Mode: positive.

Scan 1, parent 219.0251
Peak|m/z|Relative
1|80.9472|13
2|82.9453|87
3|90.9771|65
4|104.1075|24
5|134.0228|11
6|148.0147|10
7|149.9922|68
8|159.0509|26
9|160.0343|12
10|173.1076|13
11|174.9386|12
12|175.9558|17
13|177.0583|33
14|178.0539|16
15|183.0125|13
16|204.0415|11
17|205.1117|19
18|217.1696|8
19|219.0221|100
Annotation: Likely inorganic or metal-containing ion. A better scan would help confirm this. Retention time: 16 s.

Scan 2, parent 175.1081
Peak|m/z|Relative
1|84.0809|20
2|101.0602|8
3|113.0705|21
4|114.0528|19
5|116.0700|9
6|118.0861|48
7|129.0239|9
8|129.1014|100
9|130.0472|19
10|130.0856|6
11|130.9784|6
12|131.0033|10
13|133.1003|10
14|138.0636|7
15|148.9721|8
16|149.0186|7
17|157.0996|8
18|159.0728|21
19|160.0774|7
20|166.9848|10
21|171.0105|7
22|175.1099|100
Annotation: Losses from the precursor: CH2O2 to 129.1014. Formula candidates: C7H15N2O3+ (42% of fragment height). The first would be C7H14N2O3 as [M+H]+. Assuming C7H15N2O3+: fragments: 130.0856 C6H12NO2+, 129.1014 C6H13N2O+, 118.0861 C5H12NO2+, 116.0700 C5H10NO2+, 113.0705 C5H9N2O+, 101.0602 C5H9O2+, 84.0809 C5H10N+. Retention time: 23 s.

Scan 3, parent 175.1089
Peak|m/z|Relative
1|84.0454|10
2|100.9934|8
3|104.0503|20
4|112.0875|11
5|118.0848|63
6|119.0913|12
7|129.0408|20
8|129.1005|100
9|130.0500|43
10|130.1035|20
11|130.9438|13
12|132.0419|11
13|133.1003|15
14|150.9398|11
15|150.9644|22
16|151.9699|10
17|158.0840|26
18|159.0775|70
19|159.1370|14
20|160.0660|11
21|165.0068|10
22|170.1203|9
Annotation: Losses from the precursor: C2H7N to 130.0500, C3H9NO2 to 84.0454. By mass alone: 133.1003 C10H13+. Retention time: 24 s.

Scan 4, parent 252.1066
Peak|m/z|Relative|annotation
1|110.0668|7|
2|113.0243|4|
3|113.9641|6|
4|117.0530|12|C5H9O3+
5|126.0509|4|
6|130.0973|6|
7|132.0990|8|
8|136.0597|100|C5H6N5+
9|137.0434|8|
10|137.0655|9|
11|138.0422|6|
12|138.0574|7|
13|139.1465|5|
14|140.9846|5|
15|149.9093|8|
16|160.0770|7|
17|175.1133|6|
18|183.1149|5|
19|205.0826|9|
20|228.0099|5|
21|235.2079|4|
22|252.1079|49|precursor
Annotation: C10H14N5O3+; most likely C10H13N5O3 as [M+H]+. No structure assigned. A better scan would help confirm this. Retention time: 26 s.
Ranked candidates for C10H13N5O3 [M+H]+: cordycepin, Nc1ncnc2c1ncn2C1OC(CO)CC1O, p=0.16; 5'-deoxyadenosine, CC1OC(n2cnc3c(N)ncnc32)C(O)C1O, p=0.04; Deoxyadenosine, Nc1ncnc2c1ncn2C1CC(O)C(CO)O1, p=0.03; something else, p=0.77

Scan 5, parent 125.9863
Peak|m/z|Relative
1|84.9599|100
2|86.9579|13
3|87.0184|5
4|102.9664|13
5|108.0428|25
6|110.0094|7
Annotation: Likely calcium adduct ion: CaC3H4NO2+. Retention time: 27 s.

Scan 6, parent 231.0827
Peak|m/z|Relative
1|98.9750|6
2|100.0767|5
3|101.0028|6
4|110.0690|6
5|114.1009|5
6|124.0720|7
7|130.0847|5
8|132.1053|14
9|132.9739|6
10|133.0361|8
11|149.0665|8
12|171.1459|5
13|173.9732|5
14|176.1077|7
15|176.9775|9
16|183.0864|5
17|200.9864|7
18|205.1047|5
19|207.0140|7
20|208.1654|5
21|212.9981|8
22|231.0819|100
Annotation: Tentative composition C8H16NaO6+. This ion alone may not settle the call. Retention time: 28 s.

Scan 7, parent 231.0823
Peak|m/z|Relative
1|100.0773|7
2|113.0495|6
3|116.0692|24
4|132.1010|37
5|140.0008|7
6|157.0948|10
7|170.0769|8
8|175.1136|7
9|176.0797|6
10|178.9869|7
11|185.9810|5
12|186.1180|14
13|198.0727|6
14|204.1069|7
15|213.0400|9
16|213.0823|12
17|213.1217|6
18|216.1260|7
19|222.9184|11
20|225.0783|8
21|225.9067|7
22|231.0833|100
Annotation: Tentative composition C8H16NaO6+. This ion alone may not settle the call. Retention time: 29 s.

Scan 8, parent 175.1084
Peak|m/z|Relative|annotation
1|84.0466|11|
2|102.1093|7|
3|102.9666|7|
4|116.0682|7|
5|118.0863|32|C5H12NO2+ loss of C2H3NO
6|128.9527|7|
7|129.1009|48|C6H13N2O+ loss of CH2O2
8|130.0489|10|C5H8NO3+ loss of C2H7N
9|130.0845|20|C6H12NO2+ loss of CH3NO
10|130.1047|16|
11|147.0341|5|
12|147.1131|10|C6H15N2O2+ loss of CO
13|155.0766|10|
14|156.0693|15|
15|157.1046|6|
16|158.0995|10|
17|159.0758|27|C6H11N2O3+ loss of CH4
18|167.0174|12|
19|168.0634|8|
20|168.0896|8|
21|175.1059|100|precursor
Annotation: C7H15N2O3+; most likely C7H14N2O3 as [M+H]+. No structure assigned. A better scan would help confirm this. Retention time: 31 s.
Ranked candidates for C7H14N2O3 [M+H]+: Gly-Val, CC(C)C(NC(=O)CN)C(=O)O, p=0.13; something else, p=0.87

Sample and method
Sample origin: Mus musculus
MS platform: maXis
Sample: method: reverse phase C18, ESI positive, maXis Impact HD; antibiotics: none; treatment: high-fat diet; extract: ethanol-water (9:1); health: FVB, NASH driven HCC; strain: C57Bl/6; material: feces; time: 5 months
Title: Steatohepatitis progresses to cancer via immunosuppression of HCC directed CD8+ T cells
